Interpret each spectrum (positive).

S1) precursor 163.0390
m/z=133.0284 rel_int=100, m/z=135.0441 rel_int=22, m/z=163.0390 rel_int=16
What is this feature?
Ion C9H7O3+, likely [M+H]+ of C9H6O3; structure open. Estimated probability 0.75. Retention 3880 s.
Ranked candidates for C9H6O3 [M+H]+: 4-Methylphthalic anhydride, Cc1ccc2c(c1)C(=O)OC2=O 0.07; 1a,7b-dihydrooxireno[2,3-c]isochromen-3-one, O=C1OC2OC2c2ccccc21 0.05; something else 0.88
Assigned peaks: m/z 133.0284 C8H5O2+ (CH2O lost); m/z 135.0441 C8H7O2+ (CO lost); m/z 163.0390 C9H7O3+ precursor

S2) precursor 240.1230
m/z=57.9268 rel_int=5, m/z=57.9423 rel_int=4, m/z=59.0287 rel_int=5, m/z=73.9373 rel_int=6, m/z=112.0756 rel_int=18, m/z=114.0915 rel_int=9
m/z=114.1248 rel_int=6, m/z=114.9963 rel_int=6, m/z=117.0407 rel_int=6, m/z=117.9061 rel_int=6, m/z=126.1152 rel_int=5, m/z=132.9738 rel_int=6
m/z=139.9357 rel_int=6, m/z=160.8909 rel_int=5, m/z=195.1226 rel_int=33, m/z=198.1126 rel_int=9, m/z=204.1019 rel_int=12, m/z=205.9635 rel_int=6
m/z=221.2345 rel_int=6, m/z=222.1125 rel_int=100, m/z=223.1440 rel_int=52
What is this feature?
Best ion formula, uncertain: C12H18NO4+. The call may need more than this one scan. Estimated probability 0.74. Retention 3881 s.
Assigned peaks: m/z 112.0756 C6H10NO+; m/z 114.0915 C6H12NO+; m/z 198.1126 C10H16NO3+ (C2H2O lost); m/z 204.1019 C12H14NO2+ (2 H2O lost); m/z 222.1125 C12H16NO3+ (H2O lost)

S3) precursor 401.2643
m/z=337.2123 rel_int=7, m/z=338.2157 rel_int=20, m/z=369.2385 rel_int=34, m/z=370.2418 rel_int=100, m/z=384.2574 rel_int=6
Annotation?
Best ion formula, uncertain: C20H37N2O6+. Some main peaks are unassigned, so the spectrum may be mixed. Retention 3895 s.

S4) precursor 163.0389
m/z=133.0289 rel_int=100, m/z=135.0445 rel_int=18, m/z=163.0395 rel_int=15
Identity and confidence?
Ion C9H7O3+, likely [M+H]+ of C9H6O3; structure open. Estimated probability 0.83. Retention 3910 s.
Ranked candidates: 2-ethynyl-5-methoxycyclohexa-2,5-diene-1,4-dione, C#CC1=CC(=O)C(OC)=CC1=O as [M+H]+ 0.17; 1aH-oxireno[2,3-b][1]benzofuran-6b-carbaldehyde, O=CC12OC1Oc1ccccc12 as [M+H]+ 0.12; 3-hydroxy-4-methoxy-3H-2-benzofuran-1-one, COc1cccc2c1C(O)OC2=O as [M+H-H2O]+ 0.11; 3-oxo-1H-2-benzofuran-1-carbaldehyde, O=CC1OC(=O)c2ccccc21 as [M+H]+ 0.04; something else 0.56
Assigned peaks: m/z 133.0289 C8H5O2+ (CH2O lost); m/z 135.0445 C8H7O2+ (CO lost); m/z 163.0395 C9H7O3+ precursor

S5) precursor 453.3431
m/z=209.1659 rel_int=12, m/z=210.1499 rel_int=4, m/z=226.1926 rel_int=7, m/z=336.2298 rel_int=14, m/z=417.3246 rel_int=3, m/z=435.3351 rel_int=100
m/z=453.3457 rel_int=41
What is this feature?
[M+H]+ of C24H44N4O4; best candidate, uncertain: O=C1CCCCC(=O)NCCCCCCNC(=O)CCCCC(=O)NCCCCCCN1. Likely class: Lactams. Estimated probability 0.65. Retention 3911 s.
Ranked candidates for C24H44N4O4 [M+H]+: O=C1CCCCC(=O)NCCCCCCNC(=O)CCCCC(=O)NCCCCCCN1 0.65; O=C1CCCCCNC(=O)CCCCCNC(=O)CCCCCNC(=O)CCCCCN1 0.08; something else 0.27
Assigned peaks: m/z 209.1659 C12H21N2O+; m/z 435.3351 C24H43N4O3+ (H2O lost); m/z 453.3457 C24H45N4O4+ precursor

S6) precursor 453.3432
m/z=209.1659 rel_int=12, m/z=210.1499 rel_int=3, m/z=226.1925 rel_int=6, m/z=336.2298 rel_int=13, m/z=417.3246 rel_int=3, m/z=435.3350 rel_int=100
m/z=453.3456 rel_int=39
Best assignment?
[M+H]+ of C24H44N4O4; best candidate, uncertain: O=C1CCCCC(=O)NCCCCCCNC(=O)CCCCC(=O)NCCCCCCN1. Likely class: Lactams. Estimated probability 0.64. Retention 3943 s.
Ranked candidates for C24H44N4O4 [M+H]+: O=C1CCCCC(=O)NCCCCCCNC(=O)CCCCC(=O)NCCCCCCN1 0.64; O=C1CCCCCNC(=O)CCCCCNC(=O)CCCCCNC(=O)CCCCCN1 0.08; something else 0.28
Assigned peaks: m/z 209.1659 C12H21N2O+; m/z 435.3350 C24H43N4O3+ (H2O lost); m/z 453.3456 C24H45N4O4+ precursor

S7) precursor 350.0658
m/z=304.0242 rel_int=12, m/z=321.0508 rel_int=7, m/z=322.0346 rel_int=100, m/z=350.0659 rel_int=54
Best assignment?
Neutral losses: C2H4 to 322.0346, C2H6O to 304.0242. Retention 3971 s.

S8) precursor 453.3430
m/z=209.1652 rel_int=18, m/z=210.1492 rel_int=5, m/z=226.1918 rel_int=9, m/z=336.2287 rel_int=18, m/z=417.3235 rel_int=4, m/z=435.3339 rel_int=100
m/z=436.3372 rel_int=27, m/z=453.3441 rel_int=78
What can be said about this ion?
[M+H]+ of C24H44N4O4; best candidate, uncertain: O=C1CCCCC(=O)NCCCCCCNC(=O)CCCCC(=O)NCCCCCCN1. Likely class: Lactams. Estimated probability 0.65. Retention 3976 s.
Ranked candidates for C24H44N4O4 [M+H]+: O=C1CCCCC(=O)NCCCCCCNC(=O)CCCCC(=O)NCCCCCCN1 0.65; O=C1CCCCCNC(=O)CCCCCNC(=O)CCCCCNC(=O)CCCCCN1 0.08; something else 0.27
Assigned peaks: m/z 209.1652 C12H21N2O+; m/z 210.1492 C12H20NO2+; m/z 226.1918 C12H24N3O+; m/z 336.2287 C18H30N3O3+; m/z 435.3339 C24H43N4O3+ (H2O lost); m/z 453.3441 C24H45N4O4+ precursor

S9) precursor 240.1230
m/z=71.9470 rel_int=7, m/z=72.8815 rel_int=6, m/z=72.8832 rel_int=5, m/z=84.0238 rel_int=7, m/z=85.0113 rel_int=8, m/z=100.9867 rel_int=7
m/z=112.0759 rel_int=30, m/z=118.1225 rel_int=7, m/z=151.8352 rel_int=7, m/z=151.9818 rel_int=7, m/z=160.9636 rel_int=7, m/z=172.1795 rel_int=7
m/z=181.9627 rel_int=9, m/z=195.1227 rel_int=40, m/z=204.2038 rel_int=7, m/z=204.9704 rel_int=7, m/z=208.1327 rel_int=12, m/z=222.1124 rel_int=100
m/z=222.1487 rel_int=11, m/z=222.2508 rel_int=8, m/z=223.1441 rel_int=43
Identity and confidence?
Best ion formula, uncertain: C12H18NO4+. The call may need more than this one scan. Estimated probability 0.74. Retention 3978 s.
Assigned peaks: m/z 100.9867 C3HO4+; m/z 112.0759 C6H10NO+; m/z 222.1124 C12H16NO3+ (H2O lost)

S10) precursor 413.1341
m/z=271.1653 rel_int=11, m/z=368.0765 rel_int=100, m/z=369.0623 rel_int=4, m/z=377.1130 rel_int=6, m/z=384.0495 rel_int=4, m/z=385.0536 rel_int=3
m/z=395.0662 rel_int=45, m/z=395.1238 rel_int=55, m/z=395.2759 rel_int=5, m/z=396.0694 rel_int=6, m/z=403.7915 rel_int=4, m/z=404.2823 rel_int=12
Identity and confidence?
Neutral losses: H2O to 395.1238, C2H7N to 368.0765. Retention 3982 s.

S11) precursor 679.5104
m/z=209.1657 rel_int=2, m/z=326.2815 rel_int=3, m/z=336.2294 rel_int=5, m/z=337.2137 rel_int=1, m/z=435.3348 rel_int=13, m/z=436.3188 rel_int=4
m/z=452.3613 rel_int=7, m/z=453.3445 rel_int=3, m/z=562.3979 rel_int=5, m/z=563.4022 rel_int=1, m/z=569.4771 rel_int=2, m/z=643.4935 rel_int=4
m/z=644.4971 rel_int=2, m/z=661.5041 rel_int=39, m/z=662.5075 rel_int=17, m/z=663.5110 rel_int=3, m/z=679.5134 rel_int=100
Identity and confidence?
Ion C36H67N6O6+, likely [M+H]+ of C36H66N6O6; structure open. Estimated probability 0.75. Retention 4000 s.
Ranked candidates for C36H66N6O6 [M+H]+: O=C1CCCCC(=O)NCCCCCCNC(=O)CCCCC(=O)NCCCCCCNC(=O)CCCCC(=O)NCCCCCCN1 0.17; something else 0.83
Assigned peaks: m/z 209.1657 C12H21N2O+; m/z 336.2294 C18H30N3O3+; m/z 435.3348 C24H43N4O3+; m/z 436.3188 C24H42N3O4+; m/z 452.3613 C24H46N5O3+; m/z 453.3445 C24H45N4O4+; m/z 562.3979 C30H52N5O5+; m/z 643.4935 C36H63N6O4+ (2 H2O lost); m/z 661.5041 C36H65N6O5+ (H2O lost); m/z 679.5134 C36H67N6O6+ precursor

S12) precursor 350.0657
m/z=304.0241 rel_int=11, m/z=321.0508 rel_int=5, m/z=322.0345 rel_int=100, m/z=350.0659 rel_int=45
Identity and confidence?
Neutral losses: C2H4 to 322.0345, C2H6O to 304.0241. Retention 4002 s.

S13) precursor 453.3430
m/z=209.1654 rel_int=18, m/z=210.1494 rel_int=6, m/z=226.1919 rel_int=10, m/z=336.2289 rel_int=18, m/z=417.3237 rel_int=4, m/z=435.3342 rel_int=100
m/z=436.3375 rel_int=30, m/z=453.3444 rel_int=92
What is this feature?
[M+H]+ of C24H44N4O4; best candidate, uncertain: O=C1CCCCC(=O)NCCCCCCNC(=O)CCCCC(=O)NCCCCCCN1. Likely class: Lactams. Estimated probability 0.65. Retention 4007 s.
Ranked candidates for C24H44N4O4 [M+H]+: O=C1CCCCC(=O)NCCCCCCNC(=O)CCCCC(=O)NCCCCCCN1 0.65; O=C1CCCCCNC(=O)CCCCCNC(=O)CCCCCNC(=O)CCCCCN1 0.08; something else 0.27
Assigned peaks: m/z 209.1654 C12H21N2O+; m/z 210.1494 C12H20NO2+; m/z 226.1919 C12H24N3O+; m/z 336.2289 C18H30N3O3+; m/z 417.3237 C24H41N4O2+ (2 H2O lost); m/z 435.3342 C24H43N4O3+ (H2O lost); m/z 453.3444 C24H45N4O4+ precursor

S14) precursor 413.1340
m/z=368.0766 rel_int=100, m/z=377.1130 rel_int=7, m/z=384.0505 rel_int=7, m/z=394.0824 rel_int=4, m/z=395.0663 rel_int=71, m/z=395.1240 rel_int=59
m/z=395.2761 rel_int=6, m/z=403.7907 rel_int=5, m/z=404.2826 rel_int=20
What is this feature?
Neutral losses: H2O to 395.1240, C2H7N to 368.0766. Retention 4013 s.

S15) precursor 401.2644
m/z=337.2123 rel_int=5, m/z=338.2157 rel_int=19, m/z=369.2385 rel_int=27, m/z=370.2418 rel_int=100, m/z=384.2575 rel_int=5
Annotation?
Best ion formula, uncertain: C20H37N2O6+. Some main peaks are unassigned, so the spectrum may be mixed. Retention 4028 s.

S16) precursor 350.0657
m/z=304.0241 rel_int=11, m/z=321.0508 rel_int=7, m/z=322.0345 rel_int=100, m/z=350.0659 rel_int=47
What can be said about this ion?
Neutral losses: C2H4 to 322.0345, C2H6O to 304.0241. Retention 4033 s.

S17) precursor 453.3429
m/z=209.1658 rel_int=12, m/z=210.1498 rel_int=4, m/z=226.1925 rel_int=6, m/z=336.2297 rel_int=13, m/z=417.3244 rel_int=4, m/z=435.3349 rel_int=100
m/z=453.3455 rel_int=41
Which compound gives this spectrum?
[M+H]+ of C24H44N4O4; best candidate, uncertain: O=C1CCCCC(=O)NCCCCCCNC(=O)CCCCC(=O)NCCCCCCN1. Likely class: Lactams. Estimated probability 0.64. Retention 4037 s.
Ranked candidates for C24H44N4O4 [M+H]+: O=C1CCCCC(=O)NCCCCCCNC(=O)CCCCC(=O)NCCCCCCN1 0.64; O=C1CCCCCNC(=O)CCCCCNC(=O)CCCCCNC(=O)CCCCCN1 0.08; something else 0.28
Assigned peaks: m/z 209.1658 C12H21N2O+; m/z 435.3349 C24H43N4O3+ (H2O lost); m/z 453.3455 C24H45N4O4+ precursor

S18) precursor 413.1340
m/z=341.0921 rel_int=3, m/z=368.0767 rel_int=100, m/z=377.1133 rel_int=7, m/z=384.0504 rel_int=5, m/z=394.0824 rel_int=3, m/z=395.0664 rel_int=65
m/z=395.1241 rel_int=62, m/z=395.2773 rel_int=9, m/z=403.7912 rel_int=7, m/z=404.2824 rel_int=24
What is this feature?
Neutral losses: H2O to 395.1241, C2H7N to 368.0767. Retention 4044 s.

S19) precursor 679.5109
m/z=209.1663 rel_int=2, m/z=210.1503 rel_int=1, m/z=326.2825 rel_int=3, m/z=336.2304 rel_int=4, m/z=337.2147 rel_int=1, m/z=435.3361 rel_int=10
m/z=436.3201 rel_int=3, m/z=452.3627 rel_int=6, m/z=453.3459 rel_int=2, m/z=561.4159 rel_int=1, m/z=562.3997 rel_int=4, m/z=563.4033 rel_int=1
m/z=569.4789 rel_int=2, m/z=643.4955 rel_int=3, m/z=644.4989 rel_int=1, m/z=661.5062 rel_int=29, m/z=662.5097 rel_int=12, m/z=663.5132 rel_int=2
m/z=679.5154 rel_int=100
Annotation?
Ion C36H67N6O6+, likely [M+H]+ of C36H66N6O6; structure open. Estimated probability 0.75. Retention 4060 s.
Ranked candidates for C36H66N6O6 [M+H]+: O=C1CCCCC(=O)NCCCCCCNC(=O)CCCCC(=O)NCCCCCCNC(=O)CCCCC(=O)NCCCCCCN1 0.17; something else 0.83
Assigned peaks: m/z 435.3361 C26H45NO4+•; m/z 436.3201 C26H44O5+•; m/z 453.3459 C24H45N4O4+; m/z 679.5154 C36H67N6O6+ precursor

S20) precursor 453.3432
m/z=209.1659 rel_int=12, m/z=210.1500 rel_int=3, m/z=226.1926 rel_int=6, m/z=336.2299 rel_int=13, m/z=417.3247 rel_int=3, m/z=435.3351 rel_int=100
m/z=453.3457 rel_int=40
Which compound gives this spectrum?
[M+H]+ of C24H44N4O4; best candidate, uncertain: O=C1CCCCC(=O)NCCCCCCNC(=O)CCCCC(=O)NCCCCCCN1. Likely class: Lactams. Estimated probability 0.64. Retention 4068 s.
Ranked candidates for C24H44N4O4 [M+H]+: O=C1CCCCC(=O)NCCCCCCNC(=O)CCCCC(=O)NCCCCCCN1 0.64; O=C1CCCCCNC(=O)CCCCCNC(=O)CCCCCNC(=O)CCCCCN1 0.08; something else 0.28
Assigned peaks: m/z 209.1659 C12H21N2O+; m/z 435.3351 C24H43N4O3+ (H2O lost); m/z 453.3457 C24H45N4O4+ precursor

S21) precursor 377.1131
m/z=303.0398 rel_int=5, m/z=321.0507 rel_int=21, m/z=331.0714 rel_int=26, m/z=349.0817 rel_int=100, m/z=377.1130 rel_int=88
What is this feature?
Candidate ion formulas, none certain: C21H17N2O5+, score 0.45. Neutral losses: C2H4 to 349.0817, C2H6O to 331.0714, C4H8 to 321.0507. Retention 4078 s.

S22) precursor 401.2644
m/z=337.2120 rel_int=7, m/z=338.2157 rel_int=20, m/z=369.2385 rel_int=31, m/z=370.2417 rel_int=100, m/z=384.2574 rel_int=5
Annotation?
Best ion formula, uncertain: C20H37N2O6+. Some main peaks are unassigned, so the spectrum may be mixed. Retention 4090 s.

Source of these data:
Source given for the study: environmental samples
Acquired on: LTQ Orbitrap Velos Pro
Health: hydraulic fracturing impacted
Microcosm type: abiotic
Treatment: DBNPA biocide
Material: stream water
Time: day 0
Setting: Laurel stream
Data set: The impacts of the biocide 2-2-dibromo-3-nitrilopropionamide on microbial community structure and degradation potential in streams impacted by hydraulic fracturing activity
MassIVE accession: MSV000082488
